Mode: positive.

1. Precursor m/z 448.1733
152.0685=35, 226.0359=57 [C9H8NO6+], 319.0574=283 [C17H12NaO5+], 319.0943=435 [C18H16NaO4+], 337.0675=230 [C17H14NaO6+], 337.1046=1000 [C18H18NaO5+], 338.1078=69, 355.1151=43 [C18H20NaO6+]
What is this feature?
Ion formula probably C24H27NNaO6+. Elutes at 0.3 min.

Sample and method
MS platform: Q Exactive
This injection: method: C18 reversed-phase UHPLC, Q Exactive, LC-MS/MS; run type: standard; material: Sigma chemical standard mixture
Project: ONR - Primary - Standards
